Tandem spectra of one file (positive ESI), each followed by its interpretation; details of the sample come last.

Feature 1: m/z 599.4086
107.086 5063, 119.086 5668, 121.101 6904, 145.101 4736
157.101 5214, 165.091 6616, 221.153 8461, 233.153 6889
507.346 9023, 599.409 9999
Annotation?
Tentative composition C40H55O4+. Retention 10.0 min.
Peaks:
- 107.086 C8H11+
- 119.086 C9H11+
- 145.101 C11H13+
- 157.101 C12H13+
- 165.091 C10H13O2+
- 221.153 C14H21O2+
- 233.153 C15H21O2+
- 507.346 C33H47O4+ loss of C7H8
- 599.409 C40H55O4+ (precursor)

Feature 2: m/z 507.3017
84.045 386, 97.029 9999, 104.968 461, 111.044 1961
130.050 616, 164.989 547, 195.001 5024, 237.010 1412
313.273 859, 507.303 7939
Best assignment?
Low-mass fragments fit 130.050 C5H8NO3+, 111.044 C6H7O2+, 97.029 C5H5O2+. Retention 10.0 min.

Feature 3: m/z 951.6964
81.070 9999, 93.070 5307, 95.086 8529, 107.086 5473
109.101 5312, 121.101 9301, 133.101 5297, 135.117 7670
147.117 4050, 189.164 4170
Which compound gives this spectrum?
Low-mass fragments fit 147.117 C11H15+, 135.117 C10H15+, 133.101 C10H13+, 109.101 C8H13+, 107.086 C8H11+, 95.086 C7H11+, 93.070 C7H9+, 81.070 C6H9+. Retention 10.1 min.

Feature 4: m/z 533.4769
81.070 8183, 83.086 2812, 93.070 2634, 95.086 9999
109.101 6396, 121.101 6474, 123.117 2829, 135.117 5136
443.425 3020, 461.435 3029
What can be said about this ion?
Ion C31H65O6+, likely [M+H]+ of C31H64O6; structure open. Retention 10.2 min.
Peaks:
- 81.070 C6H9+
- 83.086 C6H11+
- 93.070 C7H9+
- 95.086 C7H11+
- 109.101 C8H13+
- 123.117 C9H15+
- 135.117 C10H15+
- 443.425 C31H55O+ loss of H10O5
- 461.435 C31H57O2+ loss of H8O4

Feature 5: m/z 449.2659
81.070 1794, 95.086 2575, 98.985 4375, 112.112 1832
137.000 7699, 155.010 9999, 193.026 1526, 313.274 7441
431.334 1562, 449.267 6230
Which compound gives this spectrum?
Tentative composition C22H42O7P+. This ion alone may not settle the call. Retention 10.2 min.
Peaks:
- 81.070 C6H9+
- 95.086 C7H11+
- 98.985 H4O4P+
- 137.000 C3H6O4P+
- 155.010 C3H8O5P+
- 193.026 C6H10O5P+
- 313.274 C19H37O3+
- 449.267 C22H42O7P+ (precursor)

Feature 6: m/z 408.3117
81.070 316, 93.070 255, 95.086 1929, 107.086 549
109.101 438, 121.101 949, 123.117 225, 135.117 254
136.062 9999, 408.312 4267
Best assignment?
Ion C25H38N5+, likely [M+H]+ of C25H37N5; structure open. Retention 10.3 min.
Peaks:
- 95.086 C7H11+
- 107.086 C8H11+
- 109.101 C8H13+
- 136.062 C5H6N5+
- 408.312 C25H38N5+ (precursor)
Ranked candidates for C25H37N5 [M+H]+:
- C=C1CCC2C(C)(C)CCCC2(C)C1CCC(C)=CCn1cnc2ncnc(N)c21 (in silico), p=0.07
- CC(C)=CCCC(C)=CCCC(C)=CCCC(C)=CCn1cnc2ncnc(N)c21, p=0.05
- CC(=CCn1cnc2ncnc(N)c21)CCC1(C)C(C)CCC2(C)C(C)=CCCC21 (in silico), p=0.04
- CC(=CCn1cnc2ncnc(N)c21)CCC1(C)C2=CCCC(C)(C)C2CCC1C (in silico), p=0.03
- something else, p=0.81

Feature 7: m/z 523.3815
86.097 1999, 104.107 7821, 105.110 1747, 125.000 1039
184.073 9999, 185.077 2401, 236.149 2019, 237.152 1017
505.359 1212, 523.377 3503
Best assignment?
Low-mass fragments fit 104.107 C5H14NO+, 86.097 C5H12N+. Commonly read as 104.107 (choline), though other structures fit. Retention 10.3 min.

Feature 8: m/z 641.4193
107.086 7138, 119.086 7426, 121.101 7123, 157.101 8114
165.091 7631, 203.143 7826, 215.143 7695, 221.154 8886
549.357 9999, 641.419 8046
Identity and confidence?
Ion formula C42H57O5+; adduct and structure open. Likely class: Prenol lipids. Retention 10.4 min.
Peaks:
- 107.086 C8H11+
- 119.086 C9H11+
- 157.101 C12H13+
- 165.091 C10H13O2+
- 203.143 C14H19O+
- 215.143 C15H19O+
- 221.154 C14H21O2+
- 549.357 C35H49O5+ loss of C7H8
- 641.419 C42H57O5+ (precursor)
Ranked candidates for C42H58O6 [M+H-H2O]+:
- Fucoxanthin, CC(=O)OC1CC(C)(C)C(=C=CC(C)=CC=CC(C)=CC=CC=C(C)C=CC=C(C)C(=O)CC23OC2(C)CC(O)CC3(C)C)C(C)(O)C1, p=0.23
- something else, p=0.77

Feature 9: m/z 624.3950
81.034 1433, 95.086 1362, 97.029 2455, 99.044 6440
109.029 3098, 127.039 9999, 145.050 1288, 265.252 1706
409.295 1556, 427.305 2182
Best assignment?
Tentatively CCCCCCCCC=CCCCCCCCC(=O)OCC1OC(OC2OC(CO)C(O)C(O)C2O)C(O)C(O)C1O or a related isomer (C30H54O12, [M+NH4]+). Retention 10.4 min.
Peaks:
- 81.034 C5H5O+
- 95.086 C7H11+
- 97.029 C5H5O2+
- 99.044 C5H7O2+
- 109.029 C6H5O2+
- 127.039 C6H7O3+
- 145.050 C6H9O4+
- 265.252 C18H33O+
- 427.305 C24H43O6+

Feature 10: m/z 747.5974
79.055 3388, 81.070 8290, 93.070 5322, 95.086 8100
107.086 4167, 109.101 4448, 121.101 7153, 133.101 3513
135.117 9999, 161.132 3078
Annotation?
Candidate ion formulas, none certain: C42H83O10+ 0.88. If right, neutral C42H82O10, [M+H]+. Assuming C42H83O10+: assigned ions: 161.132 C12H17+, 135.117 C10H15+, 133.101 C10H13+, 109.101 C8H13+, 107.086 C8H11+, 95.086 C7H11+, 93.070 C7H9+, 81.070 C6H9+, 79.055 C6H7+. Retention 10.4 min.

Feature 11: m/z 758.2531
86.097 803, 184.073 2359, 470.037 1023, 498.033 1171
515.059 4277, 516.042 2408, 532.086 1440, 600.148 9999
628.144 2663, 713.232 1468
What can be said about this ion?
Neutral losses: CH3NO to 713.232. Low-mass fragments fit 86.097 C5H12N+. Retention 10.4 min.

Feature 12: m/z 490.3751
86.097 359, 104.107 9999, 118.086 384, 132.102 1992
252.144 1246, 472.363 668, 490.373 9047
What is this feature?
Likely LDGCC 16:0, CCCCCCCCCCCCCCCC(=O)OCC(O)COC(OCC[N+](C)(C)C)C(=O)[O-] or a close isomer (C26H51NO7, [M+H]+). Retention 10.5 min.
Peaks:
- 104.107 C5H14NO+
- 132.102 C6H14NO2+
- 252.144 C10H22NO6+
- 472.363 C26H50NO6+ loss of H2O
- 490.373 C26H52NO7+ (precursor)
Ranked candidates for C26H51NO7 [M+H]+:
- LDGCC 16:0, CCCCCCCCCCCCCCCC(=O)OCC(O)COC(OCC[N+](C)(C)C)C(=O)[O-], p=0.36
- something else, p=0.64

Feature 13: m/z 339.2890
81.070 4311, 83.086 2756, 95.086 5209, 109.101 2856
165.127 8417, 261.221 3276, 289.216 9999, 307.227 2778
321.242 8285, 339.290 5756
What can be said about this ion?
Ion C21H39O3+, likely [M+H]+ of C21H38O3; structure open. Retention 10.6 min.
Peaks:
- 81.070 C6H9+
- 83.086 C6H11+
- 95.086 C7H11+
- 109.101 C8H13+
- 165.127 C11H17O+
- 261.221 C18H29O+ loss of C3H10O2
- 339.290 C21H39O3+ (precursor)

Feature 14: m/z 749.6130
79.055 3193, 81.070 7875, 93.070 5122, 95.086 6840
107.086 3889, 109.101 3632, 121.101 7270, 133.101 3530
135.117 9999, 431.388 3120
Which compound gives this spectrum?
Candidate ion formulas, none certain: C42H85O10+ 0.72. If right, neutral C42H84O10, [M+H]+. Assuming C42H85O10+: fragments: 135.117 C10H15+, 133.101 C10H13+, 109.101 C8H13+, 107.086 C8H11+, 95.086 C7H11+, 93.070 C7H9+, 81.070 C6H9+, 79.055 C6H7+. Retention 10.7 min.

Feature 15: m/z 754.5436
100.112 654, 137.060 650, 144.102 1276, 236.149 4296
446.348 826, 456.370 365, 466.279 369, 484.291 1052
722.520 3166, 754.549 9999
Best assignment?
Neutral losses: CH4O to 722.520. Low-mass fragments fit 144.102 C7H14NO2+, 100.112 C6H14N+. Candidate ion formulas, none certain: C42H76NO10+ 0.31. Retention 10.7 min.

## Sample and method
Source given for the study: environmental samples
Instrument: Q Exactive
Preparation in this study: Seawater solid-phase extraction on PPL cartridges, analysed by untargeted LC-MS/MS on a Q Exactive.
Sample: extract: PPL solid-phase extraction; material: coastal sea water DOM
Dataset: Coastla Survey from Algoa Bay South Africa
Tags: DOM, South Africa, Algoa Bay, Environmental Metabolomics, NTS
